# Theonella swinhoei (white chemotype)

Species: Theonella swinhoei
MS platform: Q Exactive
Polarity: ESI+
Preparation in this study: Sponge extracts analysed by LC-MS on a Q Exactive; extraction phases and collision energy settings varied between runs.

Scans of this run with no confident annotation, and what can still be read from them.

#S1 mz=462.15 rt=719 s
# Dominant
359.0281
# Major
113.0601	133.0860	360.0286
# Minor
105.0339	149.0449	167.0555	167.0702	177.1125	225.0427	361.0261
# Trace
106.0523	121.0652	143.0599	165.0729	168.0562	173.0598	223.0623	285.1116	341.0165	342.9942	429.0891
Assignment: Likely siloxane background ion.

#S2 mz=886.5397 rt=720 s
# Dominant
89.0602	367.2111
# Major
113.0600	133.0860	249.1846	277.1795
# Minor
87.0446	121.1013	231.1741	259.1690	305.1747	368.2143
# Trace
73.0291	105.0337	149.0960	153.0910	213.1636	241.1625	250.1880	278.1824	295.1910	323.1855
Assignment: Small ions: 121.1013 C9H13+, 113.0600 C6H9O2+, 89.0602 C4H9O2+, 87.0446 C4H7O2+, 73.0291 C3H5O2+. Often a marker: 89.0602 (polyethylene glycol unit); isomers are possible.

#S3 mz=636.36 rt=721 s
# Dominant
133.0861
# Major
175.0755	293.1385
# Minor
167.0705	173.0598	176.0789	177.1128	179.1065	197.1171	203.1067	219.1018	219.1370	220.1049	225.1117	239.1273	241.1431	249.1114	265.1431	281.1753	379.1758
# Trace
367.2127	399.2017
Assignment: Not annotated.

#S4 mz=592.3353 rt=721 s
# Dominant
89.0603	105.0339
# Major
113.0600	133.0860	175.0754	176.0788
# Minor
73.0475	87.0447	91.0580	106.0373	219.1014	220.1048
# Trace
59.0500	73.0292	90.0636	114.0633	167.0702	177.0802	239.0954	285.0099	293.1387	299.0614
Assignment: Small ions: 113.0600 C6H9O2+, 89.0603 C4H9O2+, 87.0447 C4H7O2+, 73.0292 C3H5O2+. Often a marker: 89.0603 (polyethylene glycol unit); isomers are possible.

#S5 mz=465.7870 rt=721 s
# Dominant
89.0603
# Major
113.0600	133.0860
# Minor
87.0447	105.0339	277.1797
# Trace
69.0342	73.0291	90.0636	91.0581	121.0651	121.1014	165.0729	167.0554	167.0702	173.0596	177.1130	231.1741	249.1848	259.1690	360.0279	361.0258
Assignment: Small ions: 121.1014 C9H13+, 113.0600 C6H9O2+, 89.0603 C4H9O2+, 87.0447 C4H7O2+, 73.0291 C3H5O2+. Often a marker: 89.0603 (polyethylene glycol unit); isomers are possible.

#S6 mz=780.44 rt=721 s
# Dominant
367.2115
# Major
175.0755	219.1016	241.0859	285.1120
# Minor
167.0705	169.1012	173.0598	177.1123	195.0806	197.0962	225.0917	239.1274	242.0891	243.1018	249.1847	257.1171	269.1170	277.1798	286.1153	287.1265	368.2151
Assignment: Small ions: 169.1012 C13H13+.

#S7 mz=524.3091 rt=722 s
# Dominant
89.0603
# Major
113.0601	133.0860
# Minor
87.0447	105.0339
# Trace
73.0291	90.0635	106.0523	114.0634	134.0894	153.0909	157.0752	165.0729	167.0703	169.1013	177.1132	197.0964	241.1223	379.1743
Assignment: Small ions: 113.0601 C6H9O2+, 89.0603 C4H9O2+, 87.0447 C4H7O2+, 73.0291 C3H5O2+. Often a marker: 89.0603 (polyethylene glycol unit); isomers are possible.

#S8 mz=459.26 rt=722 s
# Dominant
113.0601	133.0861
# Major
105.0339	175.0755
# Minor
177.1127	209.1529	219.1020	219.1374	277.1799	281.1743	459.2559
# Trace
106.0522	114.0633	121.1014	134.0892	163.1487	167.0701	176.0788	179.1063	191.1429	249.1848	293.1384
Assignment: Small ions: 163.1487 C12H19+, 121.1014 C9H13+, 113.0601 C6H9O2+.

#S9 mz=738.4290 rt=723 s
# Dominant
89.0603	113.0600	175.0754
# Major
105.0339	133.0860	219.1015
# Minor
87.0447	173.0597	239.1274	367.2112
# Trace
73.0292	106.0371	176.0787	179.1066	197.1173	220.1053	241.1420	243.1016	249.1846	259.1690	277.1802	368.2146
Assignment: Small ions: 113.0600 C6H9O2+, 89.0603 C4H9O2+, 87.0447 C4H7O2+, 73.0292 C3H5O2+. Often a marker: 89.0603 (polyethylene glycol unit); isomers are possible.

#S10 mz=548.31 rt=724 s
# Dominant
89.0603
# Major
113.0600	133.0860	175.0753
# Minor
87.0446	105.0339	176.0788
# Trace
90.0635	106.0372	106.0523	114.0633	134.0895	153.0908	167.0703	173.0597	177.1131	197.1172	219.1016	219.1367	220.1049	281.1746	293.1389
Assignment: Small ions: 113.0600 C6H9O2+, 89.0603 C4H9O2+, 87.0446 C4H7O2+. Often a marker: 89.0603 (polyethylene glycol unit); isomers are possible.

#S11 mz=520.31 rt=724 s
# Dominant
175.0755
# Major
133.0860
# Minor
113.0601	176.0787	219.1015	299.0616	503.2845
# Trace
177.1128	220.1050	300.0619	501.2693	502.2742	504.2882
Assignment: Small ions: 113.0601 C6H9O2+.

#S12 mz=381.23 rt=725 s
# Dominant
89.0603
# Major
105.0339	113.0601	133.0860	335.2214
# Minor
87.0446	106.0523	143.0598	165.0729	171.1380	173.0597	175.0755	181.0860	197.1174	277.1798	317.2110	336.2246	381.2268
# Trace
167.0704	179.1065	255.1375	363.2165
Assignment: Small ions: 113.0601 C6H9O2+, 89.0603 C4H9O2+, 87.0446 C4H7O2+. Often a marker: 89.0603 (polyethylene glycol unit); isomers are possible.

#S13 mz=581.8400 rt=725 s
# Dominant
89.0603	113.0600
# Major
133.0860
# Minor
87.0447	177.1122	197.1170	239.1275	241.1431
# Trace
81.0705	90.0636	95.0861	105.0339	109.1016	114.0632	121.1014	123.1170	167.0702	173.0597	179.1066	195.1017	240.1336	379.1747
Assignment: Small ions: 123.1170 C9H15+, 121.1014 C9H13+, 113.0600 C6H9O2+, 109.1016 C8H13+, 95.0861 C7H11+, 89.0603 C4H9O2+, 87.0447 C4H7O2+, 81.0705 C6H9+. Often a marker: 89.0603 (polyethylene glycol unit); isomers are possible.

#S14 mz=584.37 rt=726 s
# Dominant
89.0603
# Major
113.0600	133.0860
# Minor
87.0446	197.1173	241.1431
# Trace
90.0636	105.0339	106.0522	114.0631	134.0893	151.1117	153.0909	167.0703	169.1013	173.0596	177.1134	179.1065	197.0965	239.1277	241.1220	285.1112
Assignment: Small ions: 113.0600 C6H9O2+, 89.0603 C4H9O2+, 87.0446 C4H7O2+. Often a marker: 89.0603 (polyethylene glycol unit); isomers are possible.

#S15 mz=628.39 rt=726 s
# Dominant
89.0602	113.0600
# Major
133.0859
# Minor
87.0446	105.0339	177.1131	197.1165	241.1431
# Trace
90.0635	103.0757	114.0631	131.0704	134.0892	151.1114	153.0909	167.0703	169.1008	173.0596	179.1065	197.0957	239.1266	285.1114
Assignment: Small ions: 113.0600 C6H9O2+, 89.0602 C4H9O2+, 87.0446 C4H7O2+. Often a marker: 89.0602 (polyethylene glycol unit); isomers are possible.

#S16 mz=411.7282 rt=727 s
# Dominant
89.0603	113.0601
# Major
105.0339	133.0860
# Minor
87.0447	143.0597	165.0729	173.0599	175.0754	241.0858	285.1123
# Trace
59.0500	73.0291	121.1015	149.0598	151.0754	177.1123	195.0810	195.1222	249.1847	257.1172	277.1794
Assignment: Small ions: 121.1015 C9H13+, 113.0601 C6H9O2+, 89.0603 C4H9O2+, 87.0447 C4H7O2+, 73.0291 C3H5O2+, 59.0500 C3H7O+. Often a marker: 89.0603 (polyethylene glycol unit); isomers are possible.

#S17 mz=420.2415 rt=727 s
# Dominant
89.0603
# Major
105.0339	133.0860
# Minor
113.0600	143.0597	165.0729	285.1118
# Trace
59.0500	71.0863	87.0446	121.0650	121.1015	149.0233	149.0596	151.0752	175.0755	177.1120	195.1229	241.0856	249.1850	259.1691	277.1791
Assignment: Small ions: 121.1015 C9H13+, 113.0600 C6H9O2+, 89.0603 C4H9O2+, 87.0446 C4H7O2+, 71.0863 C5H11+. Often a marker: 89.0603 (polyethylene glycol unit); isomers are possible.

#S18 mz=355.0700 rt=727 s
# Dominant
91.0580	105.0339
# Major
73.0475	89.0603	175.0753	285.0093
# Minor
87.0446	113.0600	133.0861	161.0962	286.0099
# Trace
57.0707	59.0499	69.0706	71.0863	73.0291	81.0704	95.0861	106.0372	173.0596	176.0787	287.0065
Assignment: Small ions: 113.0600 C6H9O2+, 95.0861 C7H11+, 89.0603 C4H9O2+, 87.0446 C4H7O2+, 81.0704 C6H9+, 73.0291 C3H5O2+, 71.0863 C5H11+, 69.0706 C5H9+, 59.0499 C3H7O+, 57.0707 C4H9+. Often a marker: 89.0603 (polyethylene glycol unit); isomers are possible.

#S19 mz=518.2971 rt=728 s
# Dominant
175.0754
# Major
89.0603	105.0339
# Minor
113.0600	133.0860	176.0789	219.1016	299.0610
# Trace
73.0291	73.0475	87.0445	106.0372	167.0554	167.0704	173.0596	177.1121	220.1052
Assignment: Small ions: 113.0600 C6H9O2+, 89.0603 C4H9O2+, 87.0445 C4H7O2+. Often a marker: 89.0603 (polyethylene glycol unit); isomers are possible.

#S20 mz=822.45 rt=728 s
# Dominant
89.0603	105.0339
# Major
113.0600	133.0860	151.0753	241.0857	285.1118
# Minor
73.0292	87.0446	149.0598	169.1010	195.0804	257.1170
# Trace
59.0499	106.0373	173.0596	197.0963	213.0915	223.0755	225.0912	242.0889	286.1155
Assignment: Small ions: 113.0600 C6H9O2+, 89.0603 C4H9O2+, 87.0446 C4H7O2+, 73.0292 C3H5O2+, 59.0499 C3H7O+. Often a marker: 89.0603 (polyethylene glycol unit); isomers are possible.

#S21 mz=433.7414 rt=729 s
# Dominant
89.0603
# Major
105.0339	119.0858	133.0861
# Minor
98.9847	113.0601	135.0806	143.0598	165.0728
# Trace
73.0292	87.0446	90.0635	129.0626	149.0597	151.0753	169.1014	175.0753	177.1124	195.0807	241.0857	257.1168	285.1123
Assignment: Small ions: 119.0858 C9H11+, 113.0601 C6H9O2+, 89.0603 C4H9O2+, 87.0446 C4H7O2+. Often a marker: 89.0603 (polyethylene glycol unit); isomers are possible.

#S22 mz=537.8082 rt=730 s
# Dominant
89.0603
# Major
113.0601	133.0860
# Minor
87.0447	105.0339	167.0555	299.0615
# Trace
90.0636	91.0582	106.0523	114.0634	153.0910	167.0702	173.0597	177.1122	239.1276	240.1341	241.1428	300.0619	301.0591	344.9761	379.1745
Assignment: Small ions: 113.0601 C6H9O2+, 89.0603 C4H9O2+, 87.0447 C4H7O2+. Often a marker: 89.0603 (polyethylene glycol unit); isomers are possible.
